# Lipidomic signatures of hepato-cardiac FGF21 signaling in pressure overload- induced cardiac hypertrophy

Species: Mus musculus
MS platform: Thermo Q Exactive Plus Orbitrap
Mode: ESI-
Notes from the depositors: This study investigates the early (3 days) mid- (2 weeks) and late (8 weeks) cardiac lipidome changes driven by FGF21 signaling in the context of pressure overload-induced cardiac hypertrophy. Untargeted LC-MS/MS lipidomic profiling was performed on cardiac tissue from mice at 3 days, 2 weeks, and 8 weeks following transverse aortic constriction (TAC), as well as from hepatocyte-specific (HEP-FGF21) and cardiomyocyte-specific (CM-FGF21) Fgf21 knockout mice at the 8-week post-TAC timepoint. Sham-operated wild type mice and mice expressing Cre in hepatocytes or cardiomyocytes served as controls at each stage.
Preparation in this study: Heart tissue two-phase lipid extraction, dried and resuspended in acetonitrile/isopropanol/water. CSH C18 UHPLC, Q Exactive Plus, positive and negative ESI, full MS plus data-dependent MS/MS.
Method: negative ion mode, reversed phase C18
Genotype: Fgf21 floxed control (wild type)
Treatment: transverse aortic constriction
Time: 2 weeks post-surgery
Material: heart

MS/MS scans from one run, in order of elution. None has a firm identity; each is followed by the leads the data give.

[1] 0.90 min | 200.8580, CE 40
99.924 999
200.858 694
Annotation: Reads as inorganic or metal-containing ion. This scan alone may not settle the call. Confidence 0.78.

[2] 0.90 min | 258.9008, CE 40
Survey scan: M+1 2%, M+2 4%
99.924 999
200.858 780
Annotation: Reads as inorganic or metal-containing ion. Confidence 0.80.

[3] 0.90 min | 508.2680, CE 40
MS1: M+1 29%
152.995 999 C3H6O5P-
78.957 537
421.237 436
508.267 55 C23H43NO9P- precursor
96.968 44
Annotation: Likely the lipid LPS 17:1 (C23H44NO9P, [M-H]-). Confidence 0.87.

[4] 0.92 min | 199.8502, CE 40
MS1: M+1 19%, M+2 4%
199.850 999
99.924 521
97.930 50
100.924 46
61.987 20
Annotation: Reads as inorganic or metal-containing ion. Confidence 0.80.

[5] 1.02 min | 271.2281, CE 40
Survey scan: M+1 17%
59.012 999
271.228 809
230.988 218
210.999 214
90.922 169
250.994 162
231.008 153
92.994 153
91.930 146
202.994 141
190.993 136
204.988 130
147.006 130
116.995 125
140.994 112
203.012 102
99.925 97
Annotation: Ion formula probably C16H31O3-. This scan alone may not settle the call. Some main peaks are unassigned, so the spectrum may be mixed.

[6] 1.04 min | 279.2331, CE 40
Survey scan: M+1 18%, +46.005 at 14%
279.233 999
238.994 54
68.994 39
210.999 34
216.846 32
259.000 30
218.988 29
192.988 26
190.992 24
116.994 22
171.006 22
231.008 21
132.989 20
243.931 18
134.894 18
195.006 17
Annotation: Ion formula C18H31O2-; adduct and structure open. This scan alone may not settle the call.

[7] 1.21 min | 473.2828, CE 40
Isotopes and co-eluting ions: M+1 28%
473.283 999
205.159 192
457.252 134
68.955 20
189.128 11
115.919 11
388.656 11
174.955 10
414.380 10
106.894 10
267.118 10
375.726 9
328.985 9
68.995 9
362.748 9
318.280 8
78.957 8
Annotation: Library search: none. Formula candidates: C28H42O4P- 0.52. If right, neutral C28H43O4P, [M-H]-. If C28H42O4P-: main product ions: 457.252 C27H38O4P-, 205.159 C14H21O-, 189.128 C13H17O-.

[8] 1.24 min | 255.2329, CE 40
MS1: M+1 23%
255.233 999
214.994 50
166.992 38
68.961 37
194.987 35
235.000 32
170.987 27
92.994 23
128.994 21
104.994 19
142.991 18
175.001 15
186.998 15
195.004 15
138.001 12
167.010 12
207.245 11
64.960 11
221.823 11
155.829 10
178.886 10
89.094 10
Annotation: Ion formula C16H31O2-; adduct and structure open. May be an in-source fragment.

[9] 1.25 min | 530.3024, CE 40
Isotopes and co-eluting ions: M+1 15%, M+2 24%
255.233 999 C16H31O2-
480.309 715
78.957 175
240.865 62
203.849 52
61.929 52
111.848 52
163.887 51
175.079 47
Annotation: Likely the lipid LPC 16:0 (C24H50NO7P, [M+Cl]-). Confidence 0.83.

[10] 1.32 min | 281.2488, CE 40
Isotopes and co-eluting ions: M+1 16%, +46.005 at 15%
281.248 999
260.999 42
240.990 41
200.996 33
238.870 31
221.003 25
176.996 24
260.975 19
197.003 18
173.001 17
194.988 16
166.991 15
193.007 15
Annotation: Ion formula probably C18H33O2-. May be an in-source fragment.

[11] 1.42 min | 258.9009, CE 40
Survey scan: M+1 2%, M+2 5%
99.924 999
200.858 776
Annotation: Reads as inorganic or metal-containing ion. Confidence 0.80.

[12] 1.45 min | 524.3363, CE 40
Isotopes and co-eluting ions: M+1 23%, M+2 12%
464.314 999 C23H47NO6P- (loss of C2H4O2)
78.957 820
239.238 187 C16H31O-
152.995 130 C3H6O5P-
168.043 124 C4H11NO4P-
224.069 119 C7H15NO5P-
472.984 65
522.685 63
496.989 62
169.113 59
511.048 59
182.820 57
262.961 51
79.112 48
Annotation: C25H51NO8P-; most likely C24H50NO6P as [M+HCOO]-. No structure assigned. Class: Glycerophospholipids. Confidence 0.94.

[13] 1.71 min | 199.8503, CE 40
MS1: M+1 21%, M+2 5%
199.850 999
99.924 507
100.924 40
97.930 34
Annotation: Reads as inorganic or metal-containing ion. Confidence 0.80.

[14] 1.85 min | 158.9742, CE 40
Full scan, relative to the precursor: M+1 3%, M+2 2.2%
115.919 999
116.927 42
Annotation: Reads as inorganic or metal-containing ion. Confidence 0.80.

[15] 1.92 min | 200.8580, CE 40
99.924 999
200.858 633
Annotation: Reads as inorganic or metal-containing ion. Confidence 0.80.

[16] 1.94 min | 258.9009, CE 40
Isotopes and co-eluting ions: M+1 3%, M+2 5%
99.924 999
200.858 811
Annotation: Reads as inorganic or metal-containing ion. Confidence 0.80.

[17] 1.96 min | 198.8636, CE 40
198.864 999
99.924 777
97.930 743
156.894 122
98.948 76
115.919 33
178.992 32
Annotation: Reads as inorganic or metal-containing ion. Confidence 0.80.

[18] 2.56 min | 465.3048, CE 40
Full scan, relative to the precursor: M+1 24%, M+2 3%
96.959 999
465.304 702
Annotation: Ion formula C27H45O4S-; adduct and structure open. This scan alone may not settle the call.

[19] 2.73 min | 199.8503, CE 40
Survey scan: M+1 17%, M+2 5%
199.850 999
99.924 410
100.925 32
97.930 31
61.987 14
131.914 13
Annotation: Reads as inorganic or metal-containing ion. Confidence 0.80.
